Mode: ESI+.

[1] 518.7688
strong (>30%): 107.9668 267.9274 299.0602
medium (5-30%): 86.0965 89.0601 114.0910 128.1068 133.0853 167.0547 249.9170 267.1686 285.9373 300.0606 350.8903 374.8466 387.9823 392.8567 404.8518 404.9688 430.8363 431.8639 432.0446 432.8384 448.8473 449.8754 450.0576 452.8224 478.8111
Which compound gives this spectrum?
Reads as inorganic or metal-containing ion. (p = 0.80). tR 12.3 min.

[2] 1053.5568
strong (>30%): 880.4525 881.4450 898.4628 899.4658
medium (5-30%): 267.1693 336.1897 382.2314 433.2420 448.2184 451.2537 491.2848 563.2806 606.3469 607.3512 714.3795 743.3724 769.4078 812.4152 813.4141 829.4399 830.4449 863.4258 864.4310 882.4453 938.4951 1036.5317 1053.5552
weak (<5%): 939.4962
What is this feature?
Unassigned. tR 12.3 min.

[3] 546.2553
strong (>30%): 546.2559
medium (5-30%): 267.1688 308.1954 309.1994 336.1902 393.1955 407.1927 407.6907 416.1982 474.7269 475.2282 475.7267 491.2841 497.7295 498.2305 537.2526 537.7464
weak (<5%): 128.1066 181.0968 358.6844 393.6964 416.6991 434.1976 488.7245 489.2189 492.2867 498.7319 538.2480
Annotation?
Unassigned. tR 12.4 min.

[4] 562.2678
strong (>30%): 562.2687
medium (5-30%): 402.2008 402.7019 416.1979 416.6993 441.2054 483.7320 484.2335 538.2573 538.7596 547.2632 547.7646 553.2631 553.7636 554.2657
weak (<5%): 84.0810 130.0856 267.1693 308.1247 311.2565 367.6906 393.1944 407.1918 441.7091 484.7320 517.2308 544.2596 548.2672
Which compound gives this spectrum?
By mass alone: 84.0810 C5H10N+. tR 12.4 min.

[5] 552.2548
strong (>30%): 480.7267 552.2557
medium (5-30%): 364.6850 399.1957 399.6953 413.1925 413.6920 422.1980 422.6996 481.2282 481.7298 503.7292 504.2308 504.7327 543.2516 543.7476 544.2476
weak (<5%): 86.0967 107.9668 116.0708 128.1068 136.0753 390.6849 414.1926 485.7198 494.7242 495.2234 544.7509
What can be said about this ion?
By mass alone: 116.0708 C5H10NO2+, 86.0967 C5H12N+. tR 12.4 min.

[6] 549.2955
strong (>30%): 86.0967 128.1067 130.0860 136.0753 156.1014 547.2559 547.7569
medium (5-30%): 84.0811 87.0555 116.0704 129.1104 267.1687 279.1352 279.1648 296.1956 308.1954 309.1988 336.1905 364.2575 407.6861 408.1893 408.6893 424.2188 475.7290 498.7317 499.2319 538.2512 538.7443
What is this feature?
By mass alone: 116.0704 C5H10NO2+, 87.0555 C3H7N2O+, 86.0967 C5H12N+, 84.0811 C5H10N+. tR 12.5 min.

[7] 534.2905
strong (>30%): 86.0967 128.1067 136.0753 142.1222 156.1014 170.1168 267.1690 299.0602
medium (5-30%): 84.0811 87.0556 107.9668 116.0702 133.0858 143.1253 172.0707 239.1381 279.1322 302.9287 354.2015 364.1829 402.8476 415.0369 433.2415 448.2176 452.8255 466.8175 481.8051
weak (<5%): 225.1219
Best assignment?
By mass alone: 116.0702 C5H10NO2+, 87.0556 C3H7N2O+, 86.0967 C5H12N+, 84.0811 C5H10N+. tR 12.6 min.

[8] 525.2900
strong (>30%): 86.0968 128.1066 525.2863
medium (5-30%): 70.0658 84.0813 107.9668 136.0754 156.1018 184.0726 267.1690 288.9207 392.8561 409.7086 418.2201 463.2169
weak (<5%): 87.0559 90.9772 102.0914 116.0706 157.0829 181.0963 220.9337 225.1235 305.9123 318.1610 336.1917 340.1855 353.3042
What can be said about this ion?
By mass alone: 116.0706 C5H10NO2+, 87.0559 C3H7N2O+, 86.0968 C5H12N+, 84.0813 C5H10N+, 70.0658 C4H8N+. tR 12.6 min.

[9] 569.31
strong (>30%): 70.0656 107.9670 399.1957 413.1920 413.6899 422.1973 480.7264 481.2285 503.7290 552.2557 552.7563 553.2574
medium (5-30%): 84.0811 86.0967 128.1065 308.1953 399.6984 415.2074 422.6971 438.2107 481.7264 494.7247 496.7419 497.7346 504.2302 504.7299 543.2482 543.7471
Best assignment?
By mass alone: 86.0967 C5H12N+, 84.0811 C5H10N+, 70.0656 C4H8N+. tR 12.7 min.

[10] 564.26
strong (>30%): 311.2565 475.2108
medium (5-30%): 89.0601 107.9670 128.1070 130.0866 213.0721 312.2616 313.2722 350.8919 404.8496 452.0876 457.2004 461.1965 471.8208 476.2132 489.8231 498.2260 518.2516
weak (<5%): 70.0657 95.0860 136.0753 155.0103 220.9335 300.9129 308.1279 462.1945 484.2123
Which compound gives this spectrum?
By mass alone: 130.0866 C6H12NO2+, 89.0601 C4H9O2+. tR 12.7 min.

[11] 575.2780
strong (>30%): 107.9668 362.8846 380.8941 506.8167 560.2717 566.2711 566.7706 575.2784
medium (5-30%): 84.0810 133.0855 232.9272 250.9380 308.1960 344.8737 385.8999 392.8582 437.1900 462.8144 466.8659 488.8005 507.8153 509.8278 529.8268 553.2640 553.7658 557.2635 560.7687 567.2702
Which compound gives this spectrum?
By mass alone: 84.0810 C5H10N+. tR 12.8 min.

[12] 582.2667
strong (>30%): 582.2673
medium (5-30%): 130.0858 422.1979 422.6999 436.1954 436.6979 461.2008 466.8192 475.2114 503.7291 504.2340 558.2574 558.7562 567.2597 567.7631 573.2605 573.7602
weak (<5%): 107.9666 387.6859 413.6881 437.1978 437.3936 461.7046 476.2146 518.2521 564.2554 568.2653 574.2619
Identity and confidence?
No annotation. tR 12.8 min.

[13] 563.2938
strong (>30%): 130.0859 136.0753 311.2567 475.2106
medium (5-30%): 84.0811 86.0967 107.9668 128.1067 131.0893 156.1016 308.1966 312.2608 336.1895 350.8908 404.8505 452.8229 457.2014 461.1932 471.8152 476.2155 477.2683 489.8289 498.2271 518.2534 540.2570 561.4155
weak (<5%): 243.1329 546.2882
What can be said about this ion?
By mass alone: 86.0967 C5H12N+, 84.0811 C5H10N+. tR 12.8 min.

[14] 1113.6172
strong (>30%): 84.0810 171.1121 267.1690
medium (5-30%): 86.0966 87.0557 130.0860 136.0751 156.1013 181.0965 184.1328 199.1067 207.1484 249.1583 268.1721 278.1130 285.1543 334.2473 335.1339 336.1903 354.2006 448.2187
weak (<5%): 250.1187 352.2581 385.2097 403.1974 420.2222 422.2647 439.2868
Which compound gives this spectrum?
By mass alone: 87.0557 C3H7N2O+, 86.0966 C5H12N+, 84.0810 C5H10N+. tR 12.9 min.

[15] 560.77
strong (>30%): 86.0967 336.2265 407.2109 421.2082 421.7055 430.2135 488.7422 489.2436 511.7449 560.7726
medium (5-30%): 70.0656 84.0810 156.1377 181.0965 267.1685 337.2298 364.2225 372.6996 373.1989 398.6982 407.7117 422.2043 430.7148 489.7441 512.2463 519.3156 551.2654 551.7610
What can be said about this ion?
By mass alone: 86.0967 C5H12N+, 84.0810 C5H10N+, 70.0656 C4H8N+. tR 12.9 min.

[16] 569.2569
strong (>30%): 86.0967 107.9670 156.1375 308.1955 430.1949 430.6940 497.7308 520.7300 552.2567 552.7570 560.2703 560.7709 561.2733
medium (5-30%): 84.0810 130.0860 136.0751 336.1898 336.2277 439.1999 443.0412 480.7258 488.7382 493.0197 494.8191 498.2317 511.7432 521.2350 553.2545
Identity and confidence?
By mass alone: 86.0967 C5H12N+, 84.0810 C5H10N+. tR 13.0 min.

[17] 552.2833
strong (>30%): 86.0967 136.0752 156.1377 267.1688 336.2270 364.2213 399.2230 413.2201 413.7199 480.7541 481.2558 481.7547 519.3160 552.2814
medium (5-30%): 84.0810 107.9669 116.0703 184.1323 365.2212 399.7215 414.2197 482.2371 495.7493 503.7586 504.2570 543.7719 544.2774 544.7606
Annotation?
By mass alone: 116.0703 C5H10NO2+, 86.0967 C5H12N+, 84.0810 C5H10N+. tR 13.0 min.

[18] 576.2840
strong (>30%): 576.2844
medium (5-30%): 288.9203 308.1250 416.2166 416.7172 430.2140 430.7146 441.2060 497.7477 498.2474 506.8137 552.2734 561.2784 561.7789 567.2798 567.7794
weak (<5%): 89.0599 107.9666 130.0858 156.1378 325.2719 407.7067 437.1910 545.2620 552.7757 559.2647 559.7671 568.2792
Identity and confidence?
By mass alone: 89.0599 C4H9O2+. tR 13.1 min.

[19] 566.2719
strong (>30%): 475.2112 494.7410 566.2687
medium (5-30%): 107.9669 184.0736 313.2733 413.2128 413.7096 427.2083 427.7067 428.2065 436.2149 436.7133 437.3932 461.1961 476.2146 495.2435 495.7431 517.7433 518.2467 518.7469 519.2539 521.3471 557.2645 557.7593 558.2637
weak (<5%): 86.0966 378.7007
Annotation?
By mass alone: 86.0966 C5H12N+. tR 13.2 min.

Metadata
Organism: Nostoc punctiforme
Mass spectrometer: Q Exactive
Preparation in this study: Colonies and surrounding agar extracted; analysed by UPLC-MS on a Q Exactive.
Sample metadata: extract: colony and surrounding agar; genotype: wild type; strain: ATCC 29133 (PCC 73102)
Dataset: Nostoc punctiforme ATCC 29133
